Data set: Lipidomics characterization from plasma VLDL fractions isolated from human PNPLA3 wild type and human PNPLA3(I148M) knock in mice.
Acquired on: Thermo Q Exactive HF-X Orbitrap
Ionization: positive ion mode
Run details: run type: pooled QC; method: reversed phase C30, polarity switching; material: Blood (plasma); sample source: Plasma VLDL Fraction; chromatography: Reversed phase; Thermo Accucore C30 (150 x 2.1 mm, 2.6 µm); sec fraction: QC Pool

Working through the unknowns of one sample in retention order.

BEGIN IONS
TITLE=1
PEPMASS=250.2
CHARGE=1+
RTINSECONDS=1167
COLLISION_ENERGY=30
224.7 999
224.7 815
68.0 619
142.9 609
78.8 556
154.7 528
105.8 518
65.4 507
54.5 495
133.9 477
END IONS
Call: Ion formula C13H25NNaO2+; adduct and structure open. This ion alone may not settle the call.

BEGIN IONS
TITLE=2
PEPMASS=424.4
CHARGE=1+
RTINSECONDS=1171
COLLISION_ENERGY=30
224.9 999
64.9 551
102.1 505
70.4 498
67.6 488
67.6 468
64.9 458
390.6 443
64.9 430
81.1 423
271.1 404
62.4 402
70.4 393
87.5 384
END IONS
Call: Ion formula C22H50NO6+; adduct and structure open. A better scan would help confirm this.

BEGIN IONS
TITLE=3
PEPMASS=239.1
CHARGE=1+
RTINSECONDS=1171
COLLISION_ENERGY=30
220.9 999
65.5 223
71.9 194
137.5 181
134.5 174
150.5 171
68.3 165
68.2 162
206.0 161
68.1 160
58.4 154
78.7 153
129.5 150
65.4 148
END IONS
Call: Ion formula C10H23O6+; adduct and structure open. A better scan would help confirm this. The spectrum may be mixed.

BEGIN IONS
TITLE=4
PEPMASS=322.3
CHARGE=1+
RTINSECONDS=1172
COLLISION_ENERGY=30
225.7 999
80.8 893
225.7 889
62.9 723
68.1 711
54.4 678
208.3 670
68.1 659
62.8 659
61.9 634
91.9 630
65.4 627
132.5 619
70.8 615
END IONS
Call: Ion formula C17H40NO4+; adduct and structure open. A better scan would help confirm this.

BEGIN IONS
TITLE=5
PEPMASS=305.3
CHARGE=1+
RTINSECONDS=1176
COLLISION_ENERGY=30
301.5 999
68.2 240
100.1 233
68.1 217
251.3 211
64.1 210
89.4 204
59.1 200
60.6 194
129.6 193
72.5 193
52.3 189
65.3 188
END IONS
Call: Ion formula C17H37O4+; adduct and structure open. This ion alone may not settle the call.

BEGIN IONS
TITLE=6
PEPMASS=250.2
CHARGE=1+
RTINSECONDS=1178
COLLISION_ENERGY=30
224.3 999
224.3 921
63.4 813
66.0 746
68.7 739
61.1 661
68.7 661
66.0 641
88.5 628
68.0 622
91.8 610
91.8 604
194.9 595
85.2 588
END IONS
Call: Ion formula C13H25NNaO2+; adduct and structure open. This ion alone may not settle the call.

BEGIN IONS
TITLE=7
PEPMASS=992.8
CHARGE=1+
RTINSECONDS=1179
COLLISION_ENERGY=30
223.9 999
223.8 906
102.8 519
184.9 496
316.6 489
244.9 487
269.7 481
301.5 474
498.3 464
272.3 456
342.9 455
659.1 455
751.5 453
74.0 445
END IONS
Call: Tentative composition C63H103NNaO6+. This ion alone may not settle the call.

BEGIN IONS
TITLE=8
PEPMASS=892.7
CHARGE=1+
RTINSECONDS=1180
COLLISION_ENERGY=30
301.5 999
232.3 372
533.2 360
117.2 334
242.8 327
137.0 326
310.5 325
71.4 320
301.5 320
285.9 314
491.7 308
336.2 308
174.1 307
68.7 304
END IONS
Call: Tentative composition C55H99NNaO6+. This ion alone may not settle the call.

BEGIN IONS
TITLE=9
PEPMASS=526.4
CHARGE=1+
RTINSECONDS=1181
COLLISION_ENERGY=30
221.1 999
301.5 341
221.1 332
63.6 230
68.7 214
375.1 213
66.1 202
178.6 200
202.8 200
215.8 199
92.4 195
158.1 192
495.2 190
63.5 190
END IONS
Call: Ion formula C27H60NO8+; adduct and structure open. A better scan would help confirm this.

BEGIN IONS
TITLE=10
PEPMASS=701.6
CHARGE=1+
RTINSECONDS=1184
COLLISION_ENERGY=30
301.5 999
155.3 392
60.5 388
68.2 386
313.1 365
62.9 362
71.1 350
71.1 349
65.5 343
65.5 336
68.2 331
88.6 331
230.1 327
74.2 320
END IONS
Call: Tentative composition C42H82N2NaO4+. This ion alone may not settle the call.

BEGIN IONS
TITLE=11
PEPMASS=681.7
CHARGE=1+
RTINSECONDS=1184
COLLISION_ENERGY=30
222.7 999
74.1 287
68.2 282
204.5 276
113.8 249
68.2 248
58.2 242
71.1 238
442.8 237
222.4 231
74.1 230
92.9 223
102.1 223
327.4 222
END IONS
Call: Ion formula C42H85N2O4+; adduct and structure open. A better scan would help confirm this.

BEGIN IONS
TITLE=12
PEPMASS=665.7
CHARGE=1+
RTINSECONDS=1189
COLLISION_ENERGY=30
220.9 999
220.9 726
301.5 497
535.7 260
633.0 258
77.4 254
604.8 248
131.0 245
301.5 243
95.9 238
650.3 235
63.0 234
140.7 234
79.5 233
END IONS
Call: Tentative composition C42H85N2O3+. A better scan would help confirm this.

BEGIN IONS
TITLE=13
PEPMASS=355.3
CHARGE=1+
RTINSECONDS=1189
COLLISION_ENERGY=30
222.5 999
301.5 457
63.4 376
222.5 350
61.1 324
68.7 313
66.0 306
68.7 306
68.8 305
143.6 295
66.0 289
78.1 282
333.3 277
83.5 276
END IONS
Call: Ion formula C19H40NaO4+; adduct and structure open. This ion alone may not settle the call.

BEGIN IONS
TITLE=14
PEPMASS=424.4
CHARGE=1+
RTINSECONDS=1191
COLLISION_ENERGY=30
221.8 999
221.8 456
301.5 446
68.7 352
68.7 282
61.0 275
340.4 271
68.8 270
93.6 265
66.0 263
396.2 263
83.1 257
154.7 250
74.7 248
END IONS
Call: Ion formula C22H50NO6+; adduct and structure open. A better scan would help confirm this.

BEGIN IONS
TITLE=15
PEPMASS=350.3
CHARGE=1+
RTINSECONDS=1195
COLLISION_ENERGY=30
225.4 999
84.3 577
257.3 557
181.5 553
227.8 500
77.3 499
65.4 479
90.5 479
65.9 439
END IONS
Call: Ion formula C19H44NO4+; adduct and structure open. A better scan would help confirm this.

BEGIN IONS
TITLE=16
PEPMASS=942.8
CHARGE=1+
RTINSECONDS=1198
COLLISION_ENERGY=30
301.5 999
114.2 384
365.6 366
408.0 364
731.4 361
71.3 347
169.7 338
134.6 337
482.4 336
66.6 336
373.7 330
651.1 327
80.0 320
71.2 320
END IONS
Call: Tentative composition C59H101NNaO6+. This ion alone may not settle the call.

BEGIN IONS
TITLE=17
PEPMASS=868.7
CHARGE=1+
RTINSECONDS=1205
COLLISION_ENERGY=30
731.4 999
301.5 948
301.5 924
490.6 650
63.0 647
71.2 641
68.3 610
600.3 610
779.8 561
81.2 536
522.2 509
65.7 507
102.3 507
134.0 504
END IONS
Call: Ion formula C53H99NNaO6+; adduct and structure open. This ion alone may not settle the call.

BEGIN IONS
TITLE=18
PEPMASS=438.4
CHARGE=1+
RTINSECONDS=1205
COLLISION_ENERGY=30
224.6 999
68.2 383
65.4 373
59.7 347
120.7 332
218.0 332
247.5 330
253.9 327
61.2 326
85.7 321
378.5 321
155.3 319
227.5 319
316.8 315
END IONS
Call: Ion formula C23H52NO6+; adduct and structure open. A better scan would help confirm this.

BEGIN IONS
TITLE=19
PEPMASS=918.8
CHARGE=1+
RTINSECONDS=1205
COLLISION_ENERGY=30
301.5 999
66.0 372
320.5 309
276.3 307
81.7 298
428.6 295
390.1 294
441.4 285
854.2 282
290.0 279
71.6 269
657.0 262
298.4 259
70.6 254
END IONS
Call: Ion formula C57H101NNaO6+; adduct and structure open. This ion alone may not settle the call.

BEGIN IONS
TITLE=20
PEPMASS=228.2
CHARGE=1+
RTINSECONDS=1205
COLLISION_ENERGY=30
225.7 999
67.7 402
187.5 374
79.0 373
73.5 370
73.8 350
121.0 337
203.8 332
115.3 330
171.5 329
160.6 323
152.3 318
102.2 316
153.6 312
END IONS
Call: Ion formula C13H26NO2+; adduct and structure open. A better scan would help confirm this.

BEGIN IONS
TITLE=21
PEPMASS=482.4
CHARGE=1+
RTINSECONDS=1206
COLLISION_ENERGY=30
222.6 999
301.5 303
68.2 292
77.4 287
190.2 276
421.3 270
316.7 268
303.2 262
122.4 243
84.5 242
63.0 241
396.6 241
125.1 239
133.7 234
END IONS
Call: Ion formula C25H56NO7+; adduct and structure open. A better scan would help confirm this.

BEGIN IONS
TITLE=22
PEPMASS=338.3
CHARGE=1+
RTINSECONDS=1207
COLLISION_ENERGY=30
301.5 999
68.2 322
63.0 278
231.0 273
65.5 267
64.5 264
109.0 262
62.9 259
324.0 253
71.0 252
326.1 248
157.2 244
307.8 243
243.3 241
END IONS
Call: Tentative composition C22H44NO+. This spectrum alone may not be enough to confirm it.

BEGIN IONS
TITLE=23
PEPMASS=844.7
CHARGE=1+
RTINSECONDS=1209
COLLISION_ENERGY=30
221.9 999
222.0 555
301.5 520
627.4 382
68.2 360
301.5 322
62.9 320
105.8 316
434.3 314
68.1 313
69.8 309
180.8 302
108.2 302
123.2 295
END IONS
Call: Ion formula C51H99NNaO6+; adduct and structure open. This ion alone may not settle the call.

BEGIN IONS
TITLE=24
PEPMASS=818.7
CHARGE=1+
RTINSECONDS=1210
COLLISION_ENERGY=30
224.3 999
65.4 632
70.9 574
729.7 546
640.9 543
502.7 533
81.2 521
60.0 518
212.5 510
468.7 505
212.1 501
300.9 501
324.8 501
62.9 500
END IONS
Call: Ion formula C49H97NNaO6+; adduct and structure open. This ion alone may not settle the call.

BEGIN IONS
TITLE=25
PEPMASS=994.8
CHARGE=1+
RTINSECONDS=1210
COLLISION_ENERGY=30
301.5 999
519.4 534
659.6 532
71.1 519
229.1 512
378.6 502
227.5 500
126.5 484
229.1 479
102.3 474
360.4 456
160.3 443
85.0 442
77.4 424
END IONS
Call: Tentative composition C63H105NNaO6+. This ion alone may not settle the call.

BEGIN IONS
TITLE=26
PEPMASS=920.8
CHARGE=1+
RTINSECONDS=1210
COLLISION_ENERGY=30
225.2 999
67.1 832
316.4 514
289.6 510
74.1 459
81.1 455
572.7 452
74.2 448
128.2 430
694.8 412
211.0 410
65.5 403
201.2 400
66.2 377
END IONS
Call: Tentative composition C57H103NNaO6+. This ion alone may not settle the call.

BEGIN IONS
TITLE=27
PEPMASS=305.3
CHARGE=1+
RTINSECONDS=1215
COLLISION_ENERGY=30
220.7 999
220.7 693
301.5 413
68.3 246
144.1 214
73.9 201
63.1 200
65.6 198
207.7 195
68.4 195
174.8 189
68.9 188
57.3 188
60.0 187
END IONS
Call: Ion formula C17H37O4+; adduct and structure open. A better scan would help confirm this.

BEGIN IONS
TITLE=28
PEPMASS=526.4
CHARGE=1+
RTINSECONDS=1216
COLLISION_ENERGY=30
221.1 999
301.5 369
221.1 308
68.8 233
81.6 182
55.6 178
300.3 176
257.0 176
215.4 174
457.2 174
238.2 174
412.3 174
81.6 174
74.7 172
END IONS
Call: Ion formula C27H60NO8+; adduct and structure open. A better scan would help confirm this.

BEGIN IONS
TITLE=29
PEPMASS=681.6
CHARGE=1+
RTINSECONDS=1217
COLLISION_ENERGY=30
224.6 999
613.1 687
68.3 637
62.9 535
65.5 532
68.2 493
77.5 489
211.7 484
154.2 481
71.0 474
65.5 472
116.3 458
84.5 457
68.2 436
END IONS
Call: Ion formula C42H85N2O4+; adduct and structure open. A better scan would help confirm this.
